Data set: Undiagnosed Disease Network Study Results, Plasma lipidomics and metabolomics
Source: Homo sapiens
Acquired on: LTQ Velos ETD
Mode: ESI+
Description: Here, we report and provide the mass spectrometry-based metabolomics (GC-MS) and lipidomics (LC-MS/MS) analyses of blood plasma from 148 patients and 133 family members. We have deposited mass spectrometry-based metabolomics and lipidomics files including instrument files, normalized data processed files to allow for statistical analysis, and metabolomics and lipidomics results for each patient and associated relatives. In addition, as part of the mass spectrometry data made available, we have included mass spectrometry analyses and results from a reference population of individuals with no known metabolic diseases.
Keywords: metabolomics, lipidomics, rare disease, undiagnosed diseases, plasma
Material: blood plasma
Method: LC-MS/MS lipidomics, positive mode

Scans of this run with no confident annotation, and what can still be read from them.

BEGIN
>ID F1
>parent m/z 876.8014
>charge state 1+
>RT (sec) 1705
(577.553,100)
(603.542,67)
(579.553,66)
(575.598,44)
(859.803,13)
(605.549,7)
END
The ion is C55H106NO6+. A better scan would help confirm this.

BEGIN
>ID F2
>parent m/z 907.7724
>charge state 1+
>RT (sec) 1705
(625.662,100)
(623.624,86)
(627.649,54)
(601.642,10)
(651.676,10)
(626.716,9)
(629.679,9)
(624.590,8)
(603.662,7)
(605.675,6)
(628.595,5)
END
The ion is C57H104NaO6+. A better scan would help confirm this.

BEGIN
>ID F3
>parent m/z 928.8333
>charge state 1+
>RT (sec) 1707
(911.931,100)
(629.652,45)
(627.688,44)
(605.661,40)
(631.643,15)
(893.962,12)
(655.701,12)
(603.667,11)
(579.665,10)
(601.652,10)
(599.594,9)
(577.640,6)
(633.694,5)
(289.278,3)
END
Best ion formula, uncertain: C59H110NO6+.

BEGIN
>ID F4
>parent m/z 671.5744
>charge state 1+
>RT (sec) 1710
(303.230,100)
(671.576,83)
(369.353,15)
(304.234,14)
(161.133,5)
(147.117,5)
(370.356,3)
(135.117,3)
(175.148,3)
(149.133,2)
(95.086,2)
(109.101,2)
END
Assigned ions: 369.353 C27H45+, 303.230 C18H32NaO2+. Tentatively the lipid CE 18:2 (C45H76O2, [M+Na]+). Estimated probability 0.58.

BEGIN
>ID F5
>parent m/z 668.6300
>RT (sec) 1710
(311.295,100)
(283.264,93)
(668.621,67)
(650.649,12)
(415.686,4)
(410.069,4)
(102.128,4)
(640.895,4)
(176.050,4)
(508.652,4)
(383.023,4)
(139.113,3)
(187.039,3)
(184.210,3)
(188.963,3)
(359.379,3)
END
Tentative formulas, best first: C40H82N3O4+, score 0.11. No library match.

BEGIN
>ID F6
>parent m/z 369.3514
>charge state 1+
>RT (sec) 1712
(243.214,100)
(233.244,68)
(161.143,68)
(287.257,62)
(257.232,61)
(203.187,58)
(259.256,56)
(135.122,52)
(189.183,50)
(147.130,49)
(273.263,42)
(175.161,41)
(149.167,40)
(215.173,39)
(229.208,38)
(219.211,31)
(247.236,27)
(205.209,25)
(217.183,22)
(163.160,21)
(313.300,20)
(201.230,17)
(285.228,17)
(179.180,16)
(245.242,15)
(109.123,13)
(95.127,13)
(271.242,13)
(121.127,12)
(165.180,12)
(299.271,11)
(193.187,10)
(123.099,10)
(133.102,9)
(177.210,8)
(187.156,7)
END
The ion is C27H45+. A better scan would help confirm this. Some main peaks are unassigned, so the spectrum may be mixed.

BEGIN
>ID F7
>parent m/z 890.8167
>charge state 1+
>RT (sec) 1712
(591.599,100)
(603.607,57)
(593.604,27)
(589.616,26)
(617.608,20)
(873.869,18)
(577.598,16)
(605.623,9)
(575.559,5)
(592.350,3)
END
The ion is C56H108NO6+. Likely class: Glycerolipids. A better scan would help confirm this. Estimated probability 0.96.

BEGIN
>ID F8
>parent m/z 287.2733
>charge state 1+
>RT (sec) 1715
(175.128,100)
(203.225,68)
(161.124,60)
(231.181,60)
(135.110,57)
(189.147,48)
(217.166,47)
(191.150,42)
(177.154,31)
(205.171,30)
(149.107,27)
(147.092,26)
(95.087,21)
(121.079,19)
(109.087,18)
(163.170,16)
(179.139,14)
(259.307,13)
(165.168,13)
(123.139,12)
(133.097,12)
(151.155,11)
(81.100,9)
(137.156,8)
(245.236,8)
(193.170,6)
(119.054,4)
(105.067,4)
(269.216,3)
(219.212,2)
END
The ion is C21H35+. A better scan would help confirm this. Some main peaks are unassigned, so the spectrum may be mixed.

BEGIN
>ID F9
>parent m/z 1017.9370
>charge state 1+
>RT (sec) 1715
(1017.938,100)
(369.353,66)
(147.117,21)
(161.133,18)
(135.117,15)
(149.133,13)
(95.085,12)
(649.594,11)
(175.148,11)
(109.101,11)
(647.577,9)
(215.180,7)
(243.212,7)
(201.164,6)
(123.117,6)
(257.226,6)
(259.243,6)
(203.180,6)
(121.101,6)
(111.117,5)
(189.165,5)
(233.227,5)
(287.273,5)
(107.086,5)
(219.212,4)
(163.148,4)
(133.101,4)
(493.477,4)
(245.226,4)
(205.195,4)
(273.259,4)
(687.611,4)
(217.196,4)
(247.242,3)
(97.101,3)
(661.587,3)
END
Low-mass fragments fit 161.133 C12H17+, 149.133 C11H17+, 147.117 C11H15+, 135.117 C10H15+, 95.085 C7H11+. No confident formula. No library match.

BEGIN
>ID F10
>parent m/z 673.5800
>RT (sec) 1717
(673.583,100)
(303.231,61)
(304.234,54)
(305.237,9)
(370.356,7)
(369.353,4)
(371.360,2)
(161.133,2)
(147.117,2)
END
Tentatively the lipid CE 18:2 (C45H76O2, [M+Na]+). The selected precursor is its M+2 isotope peak. Estimated probability 0.51.

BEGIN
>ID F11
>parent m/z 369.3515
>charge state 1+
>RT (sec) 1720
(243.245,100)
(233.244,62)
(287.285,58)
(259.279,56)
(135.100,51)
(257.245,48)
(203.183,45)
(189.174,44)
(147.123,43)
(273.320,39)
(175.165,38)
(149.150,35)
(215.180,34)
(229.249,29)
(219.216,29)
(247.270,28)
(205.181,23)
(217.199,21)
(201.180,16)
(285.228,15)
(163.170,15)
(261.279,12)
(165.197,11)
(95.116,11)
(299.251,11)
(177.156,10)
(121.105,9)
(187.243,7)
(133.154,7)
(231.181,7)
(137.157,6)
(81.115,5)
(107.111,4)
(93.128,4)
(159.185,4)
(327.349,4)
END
The ion is C27H45+. A better scan would help confirm this. Some main peaks are unassigned, so the spectrum may be mixed.

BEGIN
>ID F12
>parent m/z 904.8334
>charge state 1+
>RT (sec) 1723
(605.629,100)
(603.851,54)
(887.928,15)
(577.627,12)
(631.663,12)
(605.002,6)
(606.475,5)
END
Best ion formula, uncertain: C57H110NO6+.

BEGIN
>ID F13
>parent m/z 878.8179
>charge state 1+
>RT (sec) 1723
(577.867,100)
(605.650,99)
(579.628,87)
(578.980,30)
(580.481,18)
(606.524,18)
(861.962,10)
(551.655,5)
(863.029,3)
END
Best ion formula, uncertain: C55H108NO6+. A better scan would help confirm this.

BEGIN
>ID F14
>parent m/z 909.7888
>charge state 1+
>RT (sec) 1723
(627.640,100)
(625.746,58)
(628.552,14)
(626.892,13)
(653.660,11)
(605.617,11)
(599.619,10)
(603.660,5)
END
Likely formula C57H106O6 ([M+Na]+, ion C57H106NaO6+). Likely class: Glycerolipids. A better scan would help confirm this. Estimated probability 0.92.

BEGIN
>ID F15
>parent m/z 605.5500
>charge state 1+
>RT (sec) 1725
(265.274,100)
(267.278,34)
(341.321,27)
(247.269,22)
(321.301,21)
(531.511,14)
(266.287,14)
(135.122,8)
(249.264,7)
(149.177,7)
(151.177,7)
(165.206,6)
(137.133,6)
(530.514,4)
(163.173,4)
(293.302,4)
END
The ion is C39H73O4+. A better scan would help confirm this.
